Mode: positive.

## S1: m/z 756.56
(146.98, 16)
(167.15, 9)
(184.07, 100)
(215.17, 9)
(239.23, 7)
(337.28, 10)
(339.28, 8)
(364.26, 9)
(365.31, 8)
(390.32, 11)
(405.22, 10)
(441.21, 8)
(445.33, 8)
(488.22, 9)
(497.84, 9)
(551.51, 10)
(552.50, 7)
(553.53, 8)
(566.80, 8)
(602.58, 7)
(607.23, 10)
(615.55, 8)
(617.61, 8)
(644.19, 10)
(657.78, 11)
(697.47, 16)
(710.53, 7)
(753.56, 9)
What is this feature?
Peaks explained: 553.53 C39H69O+, 390.32 C28H40N+, 184.07 C5H15NO4P+, 146.98 C4H4O4P+. Best ion formula, uncertain: C42H79NO8P+. Estimated probability 0.74. Observed at 7.3 min.

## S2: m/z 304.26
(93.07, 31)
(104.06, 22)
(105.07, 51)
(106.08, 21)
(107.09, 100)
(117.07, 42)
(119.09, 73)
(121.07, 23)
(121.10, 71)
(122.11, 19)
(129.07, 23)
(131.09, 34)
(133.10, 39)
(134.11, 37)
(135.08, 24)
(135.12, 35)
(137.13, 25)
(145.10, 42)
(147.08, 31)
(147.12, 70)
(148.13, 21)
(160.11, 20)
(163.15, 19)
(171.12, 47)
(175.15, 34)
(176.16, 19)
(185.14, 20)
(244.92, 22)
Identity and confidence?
Peaks explained: 133.10 C10H13+, 121.10 C9H13+, 105.07 C8H9+. Best ion formula, uncertain: C20H34NO+. Observed at 7.7 min.

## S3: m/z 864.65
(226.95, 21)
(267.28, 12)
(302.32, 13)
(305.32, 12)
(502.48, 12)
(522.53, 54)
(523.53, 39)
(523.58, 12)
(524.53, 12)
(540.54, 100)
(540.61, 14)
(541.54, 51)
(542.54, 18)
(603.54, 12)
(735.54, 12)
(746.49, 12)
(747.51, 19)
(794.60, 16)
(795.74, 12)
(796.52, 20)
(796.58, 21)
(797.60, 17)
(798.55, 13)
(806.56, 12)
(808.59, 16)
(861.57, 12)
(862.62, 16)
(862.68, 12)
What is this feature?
Best ion formula, uncertain: C46H90NO13+. Observed at 9.6 min.

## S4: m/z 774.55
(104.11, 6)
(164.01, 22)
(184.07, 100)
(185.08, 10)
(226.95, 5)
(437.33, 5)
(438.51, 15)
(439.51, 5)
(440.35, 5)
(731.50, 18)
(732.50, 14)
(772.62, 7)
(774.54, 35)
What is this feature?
Assigned ions: 731.50 C43H72O7P+, 440.35 C29H46NO2+. Best ion formula, uncertain: C45H77NO7P+. Observed at 9.2 min.

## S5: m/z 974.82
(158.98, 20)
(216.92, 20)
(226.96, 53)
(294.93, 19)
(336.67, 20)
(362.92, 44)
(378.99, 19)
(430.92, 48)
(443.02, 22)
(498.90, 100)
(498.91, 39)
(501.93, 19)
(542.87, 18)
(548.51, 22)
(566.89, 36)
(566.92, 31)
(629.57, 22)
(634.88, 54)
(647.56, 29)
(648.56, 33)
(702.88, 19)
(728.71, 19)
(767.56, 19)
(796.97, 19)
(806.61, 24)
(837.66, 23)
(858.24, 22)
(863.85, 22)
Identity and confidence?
Best ion formula, uncertain: C63H108NO6+. Observed at 10.8 min.

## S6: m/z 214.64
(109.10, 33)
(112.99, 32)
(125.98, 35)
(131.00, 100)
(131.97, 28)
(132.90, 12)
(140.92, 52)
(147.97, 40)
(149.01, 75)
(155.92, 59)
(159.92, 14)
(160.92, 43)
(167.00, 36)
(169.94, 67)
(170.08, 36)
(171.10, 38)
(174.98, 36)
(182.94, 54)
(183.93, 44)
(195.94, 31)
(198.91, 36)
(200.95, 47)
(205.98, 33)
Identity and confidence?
Likely inorganic or metal-containing ion. Estimated probability 0.65. Observed at 7.5 min.

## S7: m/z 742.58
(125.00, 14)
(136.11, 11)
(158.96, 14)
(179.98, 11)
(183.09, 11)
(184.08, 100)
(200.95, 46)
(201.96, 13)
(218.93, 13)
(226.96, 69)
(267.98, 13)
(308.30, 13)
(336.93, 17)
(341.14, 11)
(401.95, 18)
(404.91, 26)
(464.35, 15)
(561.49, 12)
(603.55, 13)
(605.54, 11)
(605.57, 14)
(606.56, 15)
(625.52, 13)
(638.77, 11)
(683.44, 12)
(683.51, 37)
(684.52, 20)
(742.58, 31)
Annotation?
Assigned ions: 606.56 C35H77NO4P+, 184.08 C12H10NO+. A weak lead: PC O-34:3, C42H80NO7P, [M+H]+. Observed at 10.5 min.

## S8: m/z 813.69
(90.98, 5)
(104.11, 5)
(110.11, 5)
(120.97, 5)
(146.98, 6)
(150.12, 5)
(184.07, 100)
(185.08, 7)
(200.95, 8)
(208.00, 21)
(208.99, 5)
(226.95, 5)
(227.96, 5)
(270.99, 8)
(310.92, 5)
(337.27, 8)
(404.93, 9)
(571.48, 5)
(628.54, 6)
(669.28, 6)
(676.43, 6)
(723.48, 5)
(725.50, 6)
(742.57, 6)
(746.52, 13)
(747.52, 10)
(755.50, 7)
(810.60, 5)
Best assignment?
Likely the lipid SM 42:2;O2 (C47H93N2O6P, [M+H]+). Estimated probability 0.74. Observed at 9.8 min.

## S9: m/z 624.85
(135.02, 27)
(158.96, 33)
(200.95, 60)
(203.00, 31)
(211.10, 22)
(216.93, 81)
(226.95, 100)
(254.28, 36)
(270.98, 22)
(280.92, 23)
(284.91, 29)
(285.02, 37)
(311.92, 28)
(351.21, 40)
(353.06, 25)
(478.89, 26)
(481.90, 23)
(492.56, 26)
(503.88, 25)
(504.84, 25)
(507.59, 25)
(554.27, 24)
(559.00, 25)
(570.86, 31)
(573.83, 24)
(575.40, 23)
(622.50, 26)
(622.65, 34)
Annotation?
Likely inorganic or metal-containing ion. Estimated probability 0.65. Observed at 11.5 min.

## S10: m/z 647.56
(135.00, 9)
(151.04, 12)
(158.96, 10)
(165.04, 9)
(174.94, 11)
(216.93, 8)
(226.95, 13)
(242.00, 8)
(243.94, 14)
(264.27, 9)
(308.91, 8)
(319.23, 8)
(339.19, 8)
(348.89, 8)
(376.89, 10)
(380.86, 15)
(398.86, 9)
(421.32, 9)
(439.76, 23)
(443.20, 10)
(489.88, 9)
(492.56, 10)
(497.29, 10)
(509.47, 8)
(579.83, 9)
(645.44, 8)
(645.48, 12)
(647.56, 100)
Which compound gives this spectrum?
Likely inorganic or metal-containing ion. Estimated probability 0.65. Observed at 10.5 min.

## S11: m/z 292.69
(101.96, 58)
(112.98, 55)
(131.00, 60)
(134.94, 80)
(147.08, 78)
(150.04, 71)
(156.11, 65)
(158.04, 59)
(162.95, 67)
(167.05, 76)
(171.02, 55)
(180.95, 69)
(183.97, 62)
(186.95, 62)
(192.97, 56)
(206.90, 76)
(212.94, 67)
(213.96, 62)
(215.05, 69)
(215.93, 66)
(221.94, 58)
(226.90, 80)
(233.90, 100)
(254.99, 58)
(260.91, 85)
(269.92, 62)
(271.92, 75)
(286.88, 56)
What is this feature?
Likely inorganic or metal-containing ion. Estimated probability 0.65. Observed at 7.1 min.

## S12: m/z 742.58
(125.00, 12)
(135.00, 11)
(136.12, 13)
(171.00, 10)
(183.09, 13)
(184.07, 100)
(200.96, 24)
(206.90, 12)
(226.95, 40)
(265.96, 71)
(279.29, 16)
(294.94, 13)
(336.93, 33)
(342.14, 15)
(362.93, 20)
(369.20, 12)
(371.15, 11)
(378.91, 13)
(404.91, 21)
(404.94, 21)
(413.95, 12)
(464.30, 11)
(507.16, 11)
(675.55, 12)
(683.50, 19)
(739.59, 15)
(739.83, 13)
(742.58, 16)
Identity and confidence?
Best ion formula, uncertain: C42H81NO7P+. Observed at 11.1 min.

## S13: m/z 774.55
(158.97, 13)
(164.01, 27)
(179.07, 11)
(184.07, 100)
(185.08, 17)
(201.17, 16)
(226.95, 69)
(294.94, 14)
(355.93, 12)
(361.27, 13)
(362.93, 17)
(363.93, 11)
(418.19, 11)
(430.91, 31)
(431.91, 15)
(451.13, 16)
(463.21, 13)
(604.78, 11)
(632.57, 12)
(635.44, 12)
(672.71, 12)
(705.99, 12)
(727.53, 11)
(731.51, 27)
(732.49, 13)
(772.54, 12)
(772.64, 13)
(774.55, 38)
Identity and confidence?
Best ion formula, uncertain: C43H78NNaO7P+. This ion alone may not settle the call. Observed at 10.0 min.

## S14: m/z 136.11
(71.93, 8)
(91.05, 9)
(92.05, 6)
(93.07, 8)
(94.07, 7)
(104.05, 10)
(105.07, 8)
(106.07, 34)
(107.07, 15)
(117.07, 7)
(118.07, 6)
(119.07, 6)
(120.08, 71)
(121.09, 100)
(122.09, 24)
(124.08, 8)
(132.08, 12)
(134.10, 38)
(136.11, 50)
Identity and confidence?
Ion formula C9H14N+; adduct and structure open. Class: Pyridines and derivatives. A better scan would help confirm this. Estimated probability 0.98. Observed at 11.8 min.

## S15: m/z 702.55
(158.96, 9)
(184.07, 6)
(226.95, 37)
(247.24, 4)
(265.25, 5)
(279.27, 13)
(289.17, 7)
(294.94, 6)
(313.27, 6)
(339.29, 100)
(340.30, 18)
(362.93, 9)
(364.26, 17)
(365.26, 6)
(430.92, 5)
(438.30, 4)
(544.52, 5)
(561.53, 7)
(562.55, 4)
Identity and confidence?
Fragments: 438.30 C21H45NO6P+, 364.26 C25H34NO+, 265.25 C18H33O+. Best ion formula, uncertain: C39H77NO7P+. Class: Glycerophospholipids. Estimated probability 0.84. Observed at 9.7 min.

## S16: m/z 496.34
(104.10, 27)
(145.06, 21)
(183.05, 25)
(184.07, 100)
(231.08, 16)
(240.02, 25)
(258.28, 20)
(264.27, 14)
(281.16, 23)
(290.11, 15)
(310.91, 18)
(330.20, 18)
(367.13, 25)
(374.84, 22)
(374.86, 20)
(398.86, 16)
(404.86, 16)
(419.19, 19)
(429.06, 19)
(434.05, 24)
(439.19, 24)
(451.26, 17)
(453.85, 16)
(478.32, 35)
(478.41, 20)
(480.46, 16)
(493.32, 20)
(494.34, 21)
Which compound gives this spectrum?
Ion formula C24H51NO7P+; adduct and structure open. A better scan would help confirm this. Observed at 6.4 min.

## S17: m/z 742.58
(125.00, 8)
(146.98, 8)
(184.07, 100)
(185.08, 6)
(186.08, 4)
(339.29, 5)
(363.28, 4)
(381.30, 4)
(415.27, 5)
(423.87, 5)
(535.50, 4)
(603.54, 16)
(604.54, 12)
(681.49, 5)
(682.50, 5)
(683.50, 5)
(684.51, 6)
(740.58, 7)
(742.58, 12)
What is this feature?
Fragments: 604.54 C35H75NO4P+, 381.30 C23H41O4+, 184.07 C12H10NO+. Likely the lipid PC O-34:3 (C42H80NO7P, [M+H]+). Estimated probability 0.74. Observed at 8.6 min.

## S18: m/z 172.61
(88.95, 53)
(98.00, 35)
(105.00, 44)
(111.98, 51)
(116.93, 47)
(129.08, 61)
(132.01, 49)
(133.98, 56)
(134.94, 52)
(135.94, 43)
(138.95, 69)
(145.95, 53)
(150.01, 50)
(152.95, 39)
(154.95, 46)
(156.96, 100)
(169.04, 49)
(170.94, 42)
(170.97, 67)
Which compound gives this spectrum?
Likely inorganic or metal-containing ion. Estimated probability 0.65. Observed at 7.5 min.

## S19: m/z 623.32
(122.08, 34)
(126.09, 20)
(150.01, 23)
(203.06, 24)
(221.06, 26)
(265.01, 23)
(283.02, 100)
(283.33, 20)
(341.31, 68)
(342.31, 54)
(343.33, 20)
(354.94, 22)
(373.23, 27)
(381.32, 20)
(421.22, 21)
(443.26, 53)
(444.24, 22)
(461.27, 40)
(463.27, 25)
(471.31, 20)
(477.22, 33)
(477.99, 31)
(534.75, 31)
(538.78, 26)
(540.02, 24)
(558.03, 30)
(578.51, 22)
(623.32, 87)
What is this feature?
Best ion formula, uncertain: C27H53NaO12P+. This ion alone may not settle the call. Observed at 6.7 min.

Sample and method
Source: Homo sapiens
Instrument: maXis
Preparation in this study: Sputum extracted sequentially with ethyl acetate then methanol, dried, redissolved in methanol. Bruker maXis qTOF, water/acetonitrile gradient with 0.1% formic acid, positive mode data-dependent MS/MS.
Sample: method: maXis qTOF, positive mode; extract: ethyl acetate then methanol; clinical group: cystic fibrosis; material: sputum
Dataset: 4y longitudinal
Tags: cystic fibrosis, sputum
MassIVE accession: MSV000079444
